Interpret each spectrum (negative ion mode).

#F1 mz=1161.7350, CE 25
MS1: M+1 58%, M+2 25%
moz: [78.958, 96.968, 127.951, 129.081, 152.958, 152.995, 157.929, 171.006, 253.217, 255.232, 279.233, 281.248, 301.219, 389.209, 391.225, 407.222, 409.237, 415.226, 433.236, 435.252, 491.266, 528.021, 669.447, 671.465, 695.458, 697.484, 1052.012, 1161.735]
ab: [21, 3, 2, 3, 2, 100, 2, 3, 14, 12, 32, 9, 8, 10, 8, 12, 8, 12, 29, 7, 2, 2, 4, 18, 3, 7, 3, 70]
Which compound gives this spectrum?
Tentative composition C61H111O16P2-. (p = 0.59). It comes off at 11.7 min.
Assigned peaks: m/z 1161.735 precursor; m/z 671.465 C37H68O8P-; m/z 435.252 C21H40O7P-; m/z 433.236 C21H38O7P-; m/z 415.226 C21H36O6P-; m/z 407.222 C26H31O4-; m/z 391.225 C19H36O6P-; m/z 389.209 C19H34O6P-; m/z 281.248 C18H33O2-; m/z 279.233 C18H31O2-; m/z 255.232 C16H31O2-; m/z 253.217 C16H29O2-; m/z 152.995 C3H6O5P-

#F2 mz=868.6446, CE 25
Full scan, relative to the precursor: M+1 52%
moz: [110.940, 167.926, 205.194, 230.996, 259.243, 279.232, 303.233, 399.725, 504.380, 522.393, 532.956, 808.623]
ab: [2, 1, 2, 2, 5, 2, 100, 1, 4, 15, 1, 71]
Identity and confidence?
Likely the lipid PC O-40:4 (C48H90NO7P, [M+HCOO]-). (p = 0.72). It comes off at 11.7 min.
Assigned peaks: m/z 808.623 C47H87NO7P- (loss of C2H4O2); m/z 522.393 C27H57NO6P-; m/z 303.233 C20H31O2-; m/z 259.243 C19H31-

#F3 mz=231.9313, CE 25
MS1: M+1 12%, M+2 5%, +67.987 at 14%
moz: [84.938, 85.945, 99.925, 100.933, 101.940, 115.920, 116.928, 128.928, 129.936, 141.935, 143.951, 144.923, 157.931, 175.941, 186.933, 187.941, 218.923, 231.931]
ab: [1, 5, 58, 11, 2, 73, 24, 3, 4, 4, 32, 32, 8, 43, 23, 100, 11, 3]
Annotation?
Reads as inorganic or metal-containing ion. (p = 0.80). It comes off at 11.7 min.

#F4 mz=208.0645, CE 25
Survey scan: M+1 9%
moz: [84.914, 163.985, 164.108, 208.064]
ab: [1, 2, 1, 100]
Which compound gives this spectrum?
Tentative composition C7H14NO4S-. This scan alone may not settle the call. It comes off at 11.7 min.

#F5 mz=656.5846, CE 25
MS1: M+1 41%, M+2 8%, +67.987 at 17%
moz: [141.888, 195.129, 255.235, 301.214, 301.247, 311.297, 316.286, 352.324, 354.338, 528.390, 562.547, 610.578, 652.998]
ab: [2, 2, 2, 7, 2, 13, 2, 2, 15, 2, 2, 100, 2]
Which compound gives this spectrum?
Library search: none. Tentative formulas, best first: C39H78NO6-, score 0.95. Under C39H78NO6-: fragments: 610.578 C38H76NO4-, 354.338 C22H44NO2-. Precursor loses CH2O2 to 610.578. It comes off at 11.8 min.

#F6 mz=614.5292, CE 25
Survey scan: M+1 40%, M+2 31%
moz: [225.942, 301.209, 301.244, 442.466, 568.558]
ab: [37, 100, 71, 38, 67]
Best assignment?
Tentative composition C37H73ClNO3-. This ion alone may not settle the call. Much of the strong signal is not assigned to this ion. It comes off at 11.8 min.

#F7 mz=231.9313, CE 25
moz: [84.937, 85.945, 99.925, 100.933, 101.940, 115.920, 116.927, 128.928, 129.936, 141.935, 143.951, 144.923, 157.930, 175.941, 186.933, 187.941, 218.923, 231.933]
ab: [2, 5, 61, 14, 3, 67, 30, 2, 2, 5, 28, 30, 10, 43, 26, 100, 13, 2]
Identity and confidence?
Reads as inorganic or metal-containing ion. (p = 0.80). It comes off at 11.8 min.

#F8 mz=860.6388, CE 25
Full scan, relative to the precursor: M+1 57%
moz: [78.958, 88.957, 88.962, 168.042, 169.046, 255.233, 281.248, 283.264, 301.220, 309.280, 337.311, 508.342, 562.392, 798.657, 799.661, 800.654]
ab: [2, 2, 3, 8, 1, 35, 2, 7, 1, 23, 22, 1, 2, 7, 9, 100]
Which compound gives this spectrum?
Tentative composition C47H91NO10P-. (p = 0.79). It comes off at 11.8 min.
Assigned peaks: m/z 337.311 C22H41O2-; m/z 309.280 C20H37O2-; m/z 283.264 C18H35O2-; m/z 255.233 C16H31O2-; m/z 168.042 C4H11NO4P-

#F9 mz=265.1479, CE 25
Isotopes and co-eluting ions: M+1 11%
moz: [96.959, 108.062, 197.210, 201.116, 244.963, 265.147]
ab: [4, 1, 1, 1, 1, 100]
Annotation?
Tentative composition C12H25O4S-. It comes off at 11.8 min.

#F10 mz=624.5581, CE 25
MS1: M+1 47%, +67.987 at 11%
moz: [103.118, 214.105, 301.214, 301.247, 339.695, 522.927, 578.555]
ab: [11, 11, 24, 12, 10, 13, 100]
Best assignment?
Composition C38H74NO5-; not identified further. This scan alone may not settle the call. It comes off at 11.9 min.

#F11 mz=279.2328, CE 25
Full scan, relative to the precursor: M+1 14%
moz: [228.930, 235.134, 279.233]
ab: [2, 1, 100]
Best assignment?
Tentative composition C18H31O2-. This scan alone may not settle the call. It comes off at 11.9 min.

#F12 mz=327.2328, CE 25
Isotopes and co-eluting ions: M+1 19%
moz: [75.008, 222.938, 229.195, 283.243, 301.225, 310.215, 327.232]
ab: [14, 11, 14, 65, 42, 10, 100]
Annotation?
Tentative composition C22H31O2-. This scan alone may not settle the call. (p = 0.69). It comes off at 11.9 min.
Assigned peaks: m/z 327.232 precursor; m/z 283.243 C21H31- (loss of CO2); m/z 229.195 C17H25- (loss of C5H6O2)

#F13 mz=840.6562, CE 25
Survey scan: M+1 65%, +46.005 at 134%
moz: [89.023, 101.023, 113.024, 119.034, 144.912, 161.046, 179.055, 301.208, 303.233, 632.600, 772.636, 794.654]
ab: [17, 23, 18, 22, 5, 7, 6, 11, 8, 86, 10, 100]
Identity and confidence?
Composition C48H90NO10-; not identified further. It comes off at 12.0 min.

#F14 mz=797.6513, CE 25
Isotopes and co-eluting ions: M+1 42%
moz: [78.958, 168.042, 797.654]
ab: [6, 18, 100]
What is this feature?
Likely the lipid SM 41:2;O2 (C46H91N2O6P, [M-H]-). (p = 0.88). It comes off at 12.0 min.
Assigned peaks: m/z 797.654 precursor; m/z 168.042 C4H11NO4P-

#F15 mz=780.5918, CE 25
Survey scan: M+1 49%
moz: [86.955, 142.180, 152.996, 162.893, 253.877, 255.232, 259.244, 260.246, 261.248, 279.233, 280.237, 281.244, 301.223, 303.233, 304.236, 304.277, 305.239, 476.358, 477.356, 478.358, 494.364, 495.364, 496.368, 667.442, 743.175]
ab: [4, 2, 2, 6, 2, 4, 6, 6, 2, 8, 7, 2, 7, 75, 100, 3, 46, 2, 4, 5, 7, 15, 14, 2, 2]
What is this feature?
Composition C45H83NO7P-; not identified further. It comes off at 12.0 min.

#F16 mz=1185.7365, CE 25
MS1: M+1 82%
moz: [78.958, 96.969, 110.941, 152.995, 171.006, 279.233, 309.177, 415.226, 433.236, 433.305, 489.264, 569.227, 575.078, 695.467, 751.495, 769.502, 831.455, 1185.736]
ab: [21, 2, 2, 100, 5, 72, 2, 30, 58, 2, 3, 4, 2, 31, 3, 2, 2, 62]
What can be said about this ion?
Likely formula C63H112O16P2 ([M-H]-, ion C63H111O16P2-). Class: Glycerophospholipids. (p = 0.74). It comes off at 12.0 min.
Assigned peaks: m/z 1185.736 precursor; m/z 695.467 C39H68O8P-; m/z 433.236 C21H38O7P-; m/z 415.226 C21H36O6P-; m/z 279.233 C18H31O2-; m/z 171.006 C3H8O6P-; m/z 152.995 C3H6O5P-
Chance of each structure for C63H112O16P2 [M-H]-: CCCCCC=CCC=CCCCCCCCC(=O)OCC(O)COP(=O)(O)OCC(O)COP(=O)(O)OCC(COC(=O)CCCCCCCC=CCC=CCCCCC)OC(=O)CCCCCCCC=CCC=CCCCCC, p=43%; 1,2,2'-trilinoleoyl-,1'-monolysocardiolipin, CCCCCC=CCC=CCCCCCCCC(=O)OCC(COP(=O)(O)OCC(O)COP(=O)(O)OCC(CO)OC(=O)CCCCCCCC=CCC=CCCCCC)OC(=O)CCCCCCCC=CCC=CCCCCC, p=15%; other, p=42%

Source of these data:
Source: Mus musculus
Mass spectrometer: Thermo Q Exactive Plus Orbitrap
Preparation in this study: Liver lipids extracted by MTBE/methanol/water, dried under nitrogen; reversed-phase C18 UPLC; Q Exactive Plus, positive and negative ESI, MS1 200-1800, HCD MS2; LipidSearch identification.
Treatment: 24 h fasting, no NAC
Genotype: wild type
Method: negative mode, reversed phase C18
Material: liver
Sample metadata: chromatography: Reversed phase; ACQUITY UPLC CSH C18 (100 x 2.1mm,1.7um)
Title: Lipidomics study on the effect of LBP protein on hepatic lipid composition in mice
